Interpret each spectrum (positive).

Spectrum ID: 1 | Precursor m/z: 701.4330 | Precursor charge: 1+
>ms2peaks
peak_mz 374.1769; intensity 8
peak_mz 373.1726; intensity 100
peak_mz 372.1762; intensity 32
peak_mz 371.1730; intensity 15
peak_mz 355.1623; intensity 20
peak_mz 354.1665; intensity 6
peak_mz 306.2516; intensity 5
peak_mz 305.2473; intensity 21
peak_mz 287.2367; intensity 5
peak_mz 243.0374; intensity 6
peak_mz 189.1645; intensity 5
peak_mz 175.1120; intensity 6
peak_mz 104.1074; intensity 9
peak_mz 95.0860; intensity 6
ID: By mass alone: 104.1074 C5H14NO+, 95.0860 C7H11+. Formula: undetermined. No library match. Retention 1661 s.

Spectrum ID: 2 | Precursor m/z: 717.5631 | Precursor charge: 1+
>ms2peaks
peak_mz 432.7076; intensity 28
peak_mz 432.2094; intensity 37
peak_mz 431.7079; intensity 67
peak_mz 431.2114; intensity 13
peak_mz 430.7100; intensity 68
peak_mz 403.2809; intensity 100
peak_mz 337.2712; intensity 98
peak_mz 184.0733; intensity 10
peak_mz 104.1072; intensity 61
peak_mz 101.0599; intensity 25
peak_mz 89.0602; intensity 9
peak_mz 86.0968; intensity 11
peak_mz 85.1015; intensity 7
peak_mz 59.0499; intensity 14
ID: By mass alone: 104.1072 C5H14NO+, 101.0599 C5H9O2+, 89.0602 C4H9O2+, 86.0968 C5H12N+, 85.1015 C6H13+, 59.0499 C3H7O+. Possible markers: 104.1072 (choline). Formula: undetermined. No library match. Retention 1662 s.

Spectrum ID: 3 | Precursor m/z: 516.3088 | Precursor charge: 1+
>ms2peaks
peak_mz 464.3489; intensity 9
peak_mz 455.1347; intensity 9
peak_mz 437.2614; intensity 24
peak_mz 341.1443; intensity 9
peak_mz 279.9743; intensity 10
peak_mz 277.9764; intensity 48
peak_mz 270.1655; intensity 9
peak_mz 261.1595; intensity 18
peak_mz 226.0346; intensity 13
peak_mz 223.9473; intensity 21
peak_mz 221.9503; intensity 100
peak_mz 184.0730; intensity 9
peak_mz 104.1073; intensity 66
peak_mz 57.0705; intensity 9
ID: By mass alone: 104.1073 C5H14NO+, 57.0705 C4H9+. Possible markers: 104.1073 (choline). Formula: undetermined. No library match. Retention 1664 s.

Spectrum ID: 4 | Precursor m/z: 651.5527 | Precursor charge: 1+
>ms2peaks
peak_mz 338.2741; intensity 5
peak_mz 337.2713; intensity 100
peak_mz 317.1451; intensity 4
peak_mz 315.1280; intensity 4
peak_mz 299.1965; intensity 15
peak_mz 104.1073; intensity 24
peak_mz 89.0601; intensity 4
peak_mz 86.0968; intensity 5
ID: Likely formula C19H38O3 ([2M+Na]+, ion C38H76NaO6+). Another ion of the same compound would help confirm this. Estimated probability 0.74. Retention 1666 s.
Peaks: m/z 337.2713 C19H38NaO3+

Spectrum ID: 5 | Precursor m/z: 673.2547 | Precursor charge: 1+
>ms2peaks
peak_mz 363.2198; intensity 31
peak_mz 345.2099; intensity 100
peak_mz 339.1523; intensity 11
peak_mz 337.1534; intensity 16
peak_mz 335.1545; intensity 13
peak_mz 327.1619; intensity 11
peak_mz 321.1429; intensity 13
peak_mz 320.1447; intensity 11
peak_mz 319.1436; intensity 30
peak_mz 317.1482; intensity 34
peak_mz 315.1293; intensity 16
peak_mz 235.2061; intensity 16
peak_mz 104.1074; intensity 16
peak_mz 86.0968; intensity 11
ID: By mass alone: 104.1074 C5H14NO+, 86.0968 C5H12N+. Possible markers: 104.1074 (choline). Formula: undetermined. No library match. Retention 1666 s.

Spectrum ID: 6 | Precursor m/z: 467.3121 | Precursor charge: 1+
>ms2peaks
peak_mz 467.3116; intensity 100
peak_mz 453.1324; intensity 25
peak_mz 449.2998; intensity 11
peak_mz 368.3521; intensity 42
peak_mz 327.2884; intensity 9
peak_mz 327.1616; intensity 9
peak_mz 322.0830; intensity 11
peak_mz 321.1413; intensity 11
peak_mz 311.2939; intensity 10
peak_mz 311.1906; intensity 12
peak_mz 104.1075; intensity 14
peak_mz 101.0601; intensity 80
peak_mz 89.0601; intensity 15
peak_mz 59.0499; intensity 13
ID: By mass alone: 104.1075 C5H14NO+, 101.0601 C5H9O2+, 89.0601 C4H9O2+, 59.0499 C3H7O+. Possible markers: 104.1075 (choline), 89.0601 (polyethylene glycol unit). Formula: undetermined. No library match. Retention 1667 s.

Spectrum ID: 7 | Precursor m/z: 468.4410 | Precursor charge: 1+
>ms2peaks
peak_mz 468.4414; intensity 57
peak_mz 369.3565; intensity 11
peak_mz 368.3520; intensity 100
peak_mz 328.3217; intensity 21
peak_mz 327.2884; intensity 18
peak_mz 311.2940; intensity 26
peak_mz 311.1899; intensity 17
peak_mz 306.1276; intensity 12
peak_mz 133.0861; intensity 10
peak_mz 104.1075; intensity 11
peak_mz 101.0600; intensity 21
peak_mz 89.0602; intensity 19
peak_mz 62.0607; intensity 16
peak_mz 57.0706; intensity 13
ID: [M+H]+ of C29H57NO3; a weak lead is CCCCCCCCCCCCCCCCCC(=O)OCCN1C(C)(C)CC(O)CC1(C)C or something close to it. Estimated probability 0.68. Retention 1669 s.
Peaks: m/z 57.0706 C4H9+; m/z 62.0607 C2H8NO+; m/z 101.0600 C5H9O2+; m/z 104.1075 C5H14NO+; m/z 311.2940 C20H39O2+; m/z 328.3217 C20H42NO2+; m/z 368.3520 C23H46NO2+; m/z 468.4414 precursor
Chance of each structure for C29H57NO3 [M+H]+: CCCCCCCCCCCCCCCCCC(=O)OCCN1C(C)(C)CC(O)CC1(C)C 0.68; none of these 0.32

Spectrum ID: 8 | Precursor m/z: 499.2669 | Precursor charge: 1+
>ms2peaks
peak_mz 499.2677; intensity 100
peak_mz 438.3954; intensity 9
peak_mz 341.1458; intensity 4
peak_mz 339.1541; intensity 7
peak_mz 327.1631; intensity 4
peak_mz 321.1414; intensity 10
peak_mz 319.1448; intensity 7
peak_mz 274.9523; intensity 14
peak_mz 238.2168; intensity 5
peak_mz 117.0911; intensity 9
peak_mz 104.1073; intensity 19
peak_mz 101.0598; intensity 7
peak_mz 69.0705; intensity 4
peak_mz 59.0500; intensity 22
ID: By mass alone: 117.0911 C6H13O2+, 104.1073 C5H14NO+, 101.0598 C5H9O2+, 69.0705 C5H9+, 59.0500 C3H7O+. Possible markers: 104.1073 (choline). Formula: undetermined. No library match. Retention 1669 s.

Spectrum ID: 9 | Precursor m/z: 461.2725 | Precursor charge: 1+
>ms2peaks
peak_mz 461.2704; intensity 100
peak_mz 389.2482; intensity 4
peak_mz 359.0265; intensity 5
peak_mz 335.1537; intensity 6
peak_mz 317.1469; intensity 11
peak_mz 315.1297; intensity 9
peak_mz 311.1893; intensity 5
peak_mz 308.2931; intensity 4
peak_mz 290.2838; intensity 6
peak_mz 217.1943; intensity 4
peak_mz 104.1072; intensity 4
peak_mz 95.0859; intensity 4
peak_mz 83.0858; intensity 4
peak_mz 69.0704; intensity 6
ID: By mass alone: 104.1072 C5H14NO+, 95.0859 C7H11+, 83.0858 C6H11+, 69.0704 C5H9+. Possible markers: 104.1072 (choline). Formula: undetermined. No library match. Retention 1670 s.

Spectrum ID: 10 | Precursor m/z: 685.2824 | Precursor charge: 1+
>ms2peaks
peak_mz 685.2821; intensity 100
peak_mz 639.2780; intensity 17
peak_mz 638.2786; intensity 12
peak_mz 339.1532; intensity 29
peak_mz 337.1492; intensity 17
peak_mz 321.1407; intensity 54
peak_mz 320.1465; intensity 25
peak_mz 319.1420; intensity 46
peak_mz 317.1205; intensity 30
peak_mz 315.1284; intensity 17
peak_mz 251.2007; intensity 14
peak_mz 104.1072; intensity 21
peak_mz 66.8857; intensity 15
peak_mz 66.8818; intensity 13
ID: Precursor loses CH2O2 to 639.2780. By mass alone: 104.1072 C5H14NO+. Possible markers: 104.1072 (choline). Candidate ion formulas, none certain: C31H45N2O15+ (score 0.37, explains 83%). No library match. Retention 1672 s.

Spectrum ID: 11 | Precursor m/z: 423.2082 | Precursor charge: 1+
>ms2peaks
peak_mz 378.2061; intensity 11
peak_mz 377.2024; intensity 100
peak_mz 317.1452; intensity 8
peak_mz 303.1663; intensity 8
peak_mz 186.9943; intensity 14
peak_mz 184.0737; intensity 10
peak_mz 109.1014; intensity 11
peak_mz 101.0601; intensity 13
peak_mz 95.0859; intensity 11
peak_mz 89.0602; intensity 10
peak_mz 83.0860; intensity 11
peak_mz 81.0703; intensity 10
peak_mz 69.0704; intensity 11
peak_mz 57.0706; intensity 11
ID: By mass alone: 109.1014 C8H13+, 101.0601 C5H9O2+, 95.0859 C7H11+, 89.0602 C4H9O2+, 83.0860 C6H11+, 81.0703 C6H9+, 69.0704 C5H9+, 57.0706 C4H9+. Formula: undetermined. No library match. Retention 1673 s.

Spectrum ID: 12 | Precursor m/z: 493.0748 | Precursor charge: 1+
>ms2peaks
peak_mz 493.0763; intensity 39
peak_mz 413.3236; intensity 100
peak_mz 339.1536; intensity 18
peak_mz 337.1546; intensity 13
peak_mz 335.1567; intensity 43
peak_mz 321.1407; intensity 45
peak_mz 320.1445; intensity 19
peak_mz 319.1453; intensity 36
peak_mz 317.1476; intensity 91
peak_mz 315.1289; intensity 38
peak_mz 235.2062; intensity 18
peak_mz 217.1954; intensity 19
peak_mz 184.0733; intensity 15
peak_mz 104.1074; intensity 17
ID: By mass alone: 104.1074 C5H14NO+. Possible markers: 104.1074 (choline). Formula: undetermined. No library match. Retention 1673 s.

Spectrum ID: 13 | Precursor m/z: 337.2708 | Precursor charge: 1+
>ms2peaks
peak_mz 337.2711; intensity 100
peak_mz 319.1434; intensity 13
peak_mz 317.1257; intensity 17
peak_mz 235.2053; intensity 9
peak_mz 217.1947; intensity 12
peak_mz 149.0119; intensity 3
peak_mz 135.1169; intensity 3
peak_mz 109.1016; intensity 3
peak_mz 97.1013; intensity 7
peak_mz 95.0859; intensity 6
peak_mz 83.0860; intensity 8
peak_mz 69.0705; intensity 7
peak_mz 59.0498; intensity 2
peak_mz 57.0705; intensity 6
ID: By mass alone: 135.1169 C10H15+, 109.1016 C8H13+, 97.1013 C7H13+, 95.0859 C7H11+, 83.0860 C6H11+, 69.0705 C5H9+, 59.0498 C3H7O+, 57.0705 C4H9+. Formula: undetermined. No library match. Retention 1674 s.

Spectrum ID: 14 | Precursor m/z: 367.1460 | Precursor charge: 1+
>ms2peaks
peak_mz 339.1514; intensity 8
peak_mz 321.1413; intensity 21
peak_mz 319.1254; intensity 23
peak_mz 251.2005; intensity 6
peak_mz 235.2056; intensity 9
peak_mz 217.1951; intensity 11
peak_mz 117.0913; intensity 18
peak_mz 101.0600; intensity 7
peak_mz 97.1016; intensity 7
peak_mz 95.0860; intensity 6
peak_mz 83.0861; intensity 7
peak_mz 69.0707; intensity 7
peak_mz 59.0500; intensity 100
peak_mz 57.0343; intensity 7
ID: Precursor loses CH2O2 to 321.1413. By mass alone: 117.0913 C6H13O2+, 101.0600 C5H9O2+, 97.1016 C7H13+, 95.0860 C7H11+, 83.0861 C6H11+, 69.0707 C5H9+, 59.0500 C3H7O+, 57.0343 C3H5O+. Candidate ion formulas, none certain: C21H20FN2O3+ (score 0.48, explains 86%); C23H24ClO2+ (score 0.24, explains 79%). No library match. Retention 1676 s.

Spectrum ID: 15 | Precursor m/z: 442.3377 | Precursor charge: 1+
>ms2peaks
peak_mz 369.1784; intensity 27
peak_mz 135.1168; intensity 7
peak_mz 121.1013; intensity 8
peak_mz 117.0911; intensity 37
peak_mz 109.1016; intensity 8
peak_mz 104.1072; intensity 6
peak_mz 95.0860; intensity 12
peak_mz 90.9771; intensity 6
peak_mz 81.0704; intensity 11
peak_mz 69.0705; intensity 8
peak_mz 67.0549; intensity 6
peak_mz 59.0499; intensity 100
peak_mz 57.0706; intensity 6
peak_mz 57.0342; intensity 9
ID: Likely PPG (7), CC(O)COC(C)COC(C)COC(C)COC(C)COC(C)COC(C)CO or a close isomer (C21H44O8, [M+NH4]+). Estimated probability 0.87. Retention 1676 s.
Peaks: m/z 57.0342 C3H5O+; m/z 57.0706 C4H9+; m/z 59.0499 C3H7O+; m/z 67.0549 C5H7+; m/z 69.0705 C5H9+; m/z 81.0704 C6H9+; m/z 95.0860 C7H11+; m/z 109.1016 C8H13+; m/z 117.0911 C6H13O2+; m/z 121.1013 C9H13+; m/z 135.1168 C10H15+
Chance of each structure for C21H44O8 [M+NH4]+: PPG (7), CC(O)COC(C)COC(C)COC(C)COC(C)COC(C)COC(C)CO 0.32; CC(O)COCC(C)OCC(C)OCC(C)OCC(C)OCC(C)OCC(C)O 0.06; none of these 0.62

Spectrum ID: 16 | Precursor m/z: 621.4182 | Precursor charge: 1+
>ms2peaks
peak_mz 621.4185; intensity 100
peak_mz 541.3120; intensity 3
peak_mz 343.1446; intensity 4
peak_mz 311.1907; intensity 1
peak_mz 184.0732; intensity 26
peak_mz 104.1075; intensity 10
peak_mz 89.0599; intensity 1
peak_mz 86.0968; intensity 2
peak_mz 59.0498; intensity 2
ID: By mass alone: 104.1075 C5H14NO+, 86.0968 C5H12N+, 59.0498 C3H7O+. Possible markers: 104.1075 (choline). Formula: undetermined. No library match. Retention 1679 s.

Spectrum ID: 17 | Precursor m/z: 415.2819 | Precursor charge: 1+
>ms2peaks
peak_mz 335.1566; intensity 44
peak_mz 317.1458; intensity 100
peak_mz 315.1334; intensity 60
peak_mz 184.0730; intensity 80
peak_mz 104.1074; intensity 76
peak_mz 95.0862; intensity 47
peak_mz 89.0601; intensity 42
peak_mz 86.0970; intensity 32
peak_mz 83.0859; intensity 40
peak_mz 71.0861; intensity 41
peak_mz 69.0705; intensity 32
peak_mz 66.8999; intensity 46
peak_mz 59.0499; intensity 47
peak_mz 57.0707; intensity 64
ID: By mass alone: 104.1074 C5H14NO+, 95.0862 C7H11+, 89.0601 C4H9O2+, 86.0970 C5H12N+, 83.0859 C6H11+, 71.0861 C5H11+, 69.0705 C5H9+, 59.0499 C3H7O+, 57.0707 C4H9+. Possible markers: 104.1074 (choline), 89.0601 (polyethylene glycol unit). Formula: undetermined. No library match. Retention 1680 s.

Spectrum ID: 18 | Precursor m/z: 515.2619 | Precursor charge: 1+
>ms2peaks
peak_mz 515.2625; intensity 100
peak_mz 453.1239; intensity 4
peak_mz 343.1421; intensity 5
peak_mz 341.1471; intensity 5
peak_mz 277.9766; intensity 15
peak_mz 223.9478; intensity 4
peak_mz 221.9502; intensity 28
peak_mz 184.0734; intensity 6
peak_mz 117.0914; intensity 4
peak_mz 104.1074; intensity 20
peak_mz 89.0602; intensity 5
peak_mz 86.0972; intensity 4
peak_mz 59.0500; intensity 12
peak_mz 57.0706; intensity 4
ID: By mass alone: 117.0914 C6H13O2+, 104.1074 C5H14NO+, 89.0602 C4H9O2+, 86.0972 C5H12N+, 59.0500 C3H7O+, 57.0706 C4H9+. Possible markers: 104.1074 (choline), 89.0602 (polyethylene glycol unit). Formula: undetermined. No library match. Retention 1681 s.

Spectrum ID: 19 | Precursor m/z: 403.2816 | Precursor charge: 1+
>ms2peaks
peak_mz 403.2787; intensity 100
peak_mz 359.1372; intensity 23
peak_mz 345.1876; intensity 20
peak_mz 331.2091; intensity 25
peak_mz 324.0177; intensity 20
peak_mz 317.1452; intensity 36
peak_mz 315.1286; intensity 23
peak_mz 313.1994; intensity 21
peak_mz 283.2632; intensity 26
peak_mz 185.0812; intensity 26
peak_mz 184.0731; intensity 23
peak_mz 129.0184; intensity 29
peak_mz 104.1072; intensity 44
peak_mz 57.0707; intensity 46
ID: By mass alone: 104.1072 C5H14NO+, 57.0707 C4H9+. Possible markers: 104.1072 (choline). Formula: undetermined. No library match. Retention 1684 s.

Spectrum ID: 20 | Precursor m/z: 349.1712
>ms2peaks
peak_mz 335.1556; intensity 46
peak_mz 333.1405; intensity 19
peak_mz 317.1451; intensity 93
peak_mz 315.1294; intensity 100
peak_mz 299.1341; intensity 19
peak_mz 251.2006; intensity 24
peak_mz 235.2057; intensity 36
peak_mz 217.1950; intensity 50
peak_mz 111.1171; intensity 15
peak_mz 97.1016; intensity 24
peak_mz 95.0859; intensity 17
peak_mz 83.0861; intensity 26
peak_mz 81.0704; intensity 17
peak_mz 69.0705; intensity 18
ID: Precursor loses CH4O to 317.1451. By mass alone: 111.1171 C8H15+, 97.1016 C7H13+, 95.0859 C7H11+, 83.0861 C6H11+, 81.0704 C6H9+, 69.0705 C5H9+. Formula: undetermined. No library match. Retention 1685 s.

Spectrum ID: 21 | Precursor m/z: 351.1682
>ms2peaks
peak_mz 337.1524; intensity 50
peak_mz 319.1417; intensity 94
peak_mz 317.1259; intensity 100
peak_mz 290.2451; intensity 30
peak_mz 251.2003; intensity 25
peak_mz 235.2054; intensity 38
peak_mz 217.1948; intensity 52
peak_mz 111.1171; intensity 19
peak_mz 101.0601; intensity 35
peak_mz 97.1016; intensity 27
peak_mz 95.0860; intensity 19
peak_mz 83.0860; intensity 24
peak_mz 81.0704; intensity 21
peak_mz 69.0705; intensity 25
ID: By mass alone: 111.1171 C8H15+, 101.0601 C5H9O2+, 97.1016 C7H13+, 95.0860 C7H11+, 83.0860 C6H11+, 81.0704 C6H9+, 69.0705 C5H9+. Formula: undetermined. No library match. Retention 1686 s.

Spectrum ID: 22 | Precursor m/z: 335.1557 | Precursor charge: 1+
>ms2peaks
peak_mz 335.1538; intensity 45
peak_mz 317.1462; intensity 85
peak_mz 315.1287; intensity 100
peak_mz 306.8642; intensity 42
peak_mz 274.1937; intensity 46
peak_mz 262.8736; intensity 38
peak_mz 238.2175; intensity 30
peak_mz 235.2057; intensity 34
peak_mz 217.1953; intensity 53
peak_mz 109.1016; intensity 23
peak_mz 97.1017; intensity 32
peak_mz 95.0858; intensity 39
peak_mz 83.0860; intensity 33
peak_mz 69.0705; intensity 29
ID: Precursor loses H2O to 317.1462. By mass alone: 109.1016 C8H13+, 97.1017 C7H13+, 95.0858 C7H11+, 83.0860 C6H11+, 69.0705 C5H9+. Formula: undetermined. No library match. Retention 1686 s.

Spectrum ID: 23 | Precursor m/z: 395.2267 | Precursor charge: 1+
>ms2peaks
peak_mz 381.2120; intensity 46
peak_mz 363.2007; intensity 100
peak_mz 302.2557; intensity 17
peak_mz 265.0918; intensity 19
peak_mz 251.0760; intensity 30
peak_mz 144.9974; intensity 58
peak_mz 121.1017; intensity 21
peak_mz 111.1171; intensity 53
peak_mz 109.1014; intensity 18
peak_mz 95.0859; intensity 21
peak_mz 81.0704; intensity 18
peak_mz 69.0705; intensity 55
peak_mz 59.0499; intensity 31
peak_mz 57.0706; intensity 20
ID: Precursor loses CH4O to 363.2007. By mass alone: 121.1017 C9H13+, 111.1171 C8H15+, 109.1014 C8H13+, 95.0859 C7H11+, 81.0704 C6H9+, 69.0705 C5H9+, 59.0499 C3H7O+, 57.0706 C4H9+. Formula: undetermined. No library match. Retention 1688 s.

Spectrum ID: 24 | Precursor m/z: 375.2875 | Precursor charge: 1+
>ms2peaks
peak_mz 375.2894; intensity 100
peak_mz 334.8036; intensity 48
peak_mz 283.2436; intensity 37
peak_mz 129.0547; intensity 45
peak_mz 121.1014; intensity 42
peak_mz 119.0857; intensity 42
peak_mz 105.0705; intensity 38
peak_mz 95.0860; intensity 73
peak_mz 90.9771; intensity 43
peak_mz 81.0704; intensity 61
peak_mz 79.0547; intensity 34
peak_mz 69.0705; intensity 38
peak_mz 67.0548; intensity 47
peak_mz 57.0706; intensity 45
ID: By mass alone: 129.0547 C6H9O3+, 121.1014 C9H13+, 119.0857 C9H11+, 105.0705 C8H9+, 95.0860 C7H11+, 81.0704 C6H9+, 79.0547 C6H7+, 69.0705 C5H9+, 67.0548 C5H7+, 57.0706 C4H9+. Formula: undetermined. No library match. Retention 1688 s.

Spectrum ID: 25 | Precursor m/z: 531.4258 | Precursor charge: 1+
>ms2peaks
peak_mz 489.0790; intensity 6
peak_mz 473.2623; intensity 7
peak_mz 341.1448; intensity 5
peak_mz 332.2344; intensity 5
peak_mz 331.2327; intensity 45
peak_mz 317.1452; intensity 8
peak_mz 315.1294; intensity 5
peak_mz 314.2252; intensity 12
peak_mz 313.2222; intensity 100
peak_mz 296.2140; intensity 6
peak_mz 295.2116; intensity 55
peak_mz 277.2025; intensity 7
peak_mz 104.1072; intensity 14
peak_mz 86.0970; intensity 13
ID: By mass alone: 104.1072 C5H14NO+, 86.0970 C5H12N+. Formula: undetermined. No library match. Retention 1689 s.

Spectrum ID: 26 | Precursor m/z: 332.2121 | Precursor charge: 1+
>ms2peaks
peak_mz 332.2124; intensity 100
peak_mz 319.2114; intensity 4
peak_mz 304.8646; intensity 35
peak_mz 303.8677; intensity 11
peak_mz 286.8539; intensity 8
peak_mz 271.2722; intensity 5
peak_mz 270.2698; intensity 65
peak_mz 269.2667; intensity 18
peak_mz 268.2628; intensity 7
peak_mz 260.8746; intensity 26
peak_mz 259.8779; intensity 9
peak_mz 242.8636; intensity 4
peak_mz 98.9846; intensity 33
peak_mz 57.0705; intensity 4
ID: By mass alone: 57.0705 C4H9+. Formula: undetermined. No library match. Retention 1690 s.

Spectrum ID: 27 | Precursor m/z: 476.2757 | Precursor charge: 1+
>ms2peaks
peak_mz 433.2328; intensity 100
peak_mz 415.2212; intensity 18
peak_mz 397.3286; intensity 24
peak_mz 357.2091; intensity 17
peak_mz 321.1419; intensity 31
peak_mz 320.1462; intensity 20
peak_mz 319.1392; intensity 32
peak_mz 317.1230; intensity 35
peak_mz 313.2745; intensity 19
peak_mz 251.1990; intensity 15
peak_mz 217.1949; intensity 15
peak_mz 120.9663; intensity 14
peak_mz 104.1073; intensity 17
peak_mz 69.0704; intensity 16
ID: Best ion formula, uncertain: C21H44NNaO7P+. Another ion of the same compound would help confirm this. Estimated probability 0.81. Retention 1691 s.
Peaks: m/z 69.0704 C5H9+; m/z 104.1073 C5H14NO+; m/z 217.1949 C16H25+; m/z 251.1990 C14H28NaO2+; m/z 313.2745 C19H37O3+; m/z 433.2328 C19H39NaO7P+ loss of C2H5N

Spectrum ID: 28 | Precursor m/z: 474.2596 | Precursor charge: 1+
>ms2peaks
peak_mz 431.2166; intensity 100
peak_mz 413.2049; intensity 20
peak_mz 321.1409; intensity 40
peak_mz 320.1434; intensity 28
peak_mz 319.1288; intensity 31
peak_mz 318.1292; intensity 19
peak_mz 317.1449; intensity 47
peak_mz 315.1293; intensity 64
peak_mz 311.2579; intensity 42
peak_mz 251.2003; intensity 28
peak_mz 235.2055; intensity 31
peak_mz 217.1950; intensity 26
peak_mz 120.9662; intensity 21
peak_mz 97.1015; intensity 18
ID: Likely the lipid LPE 16:1 (C21H42NO7P, [M+Na]+). A better scan would help confirm this. Estimated probability 0.74. Retention 1692 s.
Peaks: m/z 97.1015 C7H13+; m/z 217.1950 C16H25+; m/z 235.2055 C16H27O+; m/z 251.2003 C16H27O2+; m/z 311.2579 C19H35O3+; m/z 319.1288 C12H25NaO6P+; m/z 431.2166 C19H37NaO7P+ loss of C2H5N

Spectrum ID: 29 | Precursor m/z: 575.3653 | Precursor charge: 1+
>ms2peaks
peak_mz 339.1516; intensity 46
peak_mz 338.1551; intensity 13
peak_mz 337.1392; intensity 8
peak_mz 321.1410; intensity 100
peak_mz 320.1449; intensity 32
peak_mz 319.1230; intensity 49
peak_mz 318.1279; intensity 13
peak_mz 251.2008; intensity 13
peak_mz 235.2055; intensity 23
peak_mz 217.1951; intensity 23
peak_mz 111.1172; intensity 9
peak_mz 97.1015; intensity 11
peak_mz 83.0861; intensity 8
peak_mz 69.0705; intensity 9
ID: By mass alone: 111.1172 C8H15+, 97.1015 C7H13+, 83.0861 C6H11+, 69.0705 C5H9+. Formula: undetermined. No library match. Retention 1697 s.

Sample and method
Organism or sample type: Bathymodiolus azoricus
MS platform: Q Exactive
Preparation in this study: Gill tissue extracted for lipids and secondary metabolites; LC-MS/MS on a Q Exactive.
Sample metadata: material: gill tissue
Data set: Bathymodiolus comp
Keywords: metabolomics
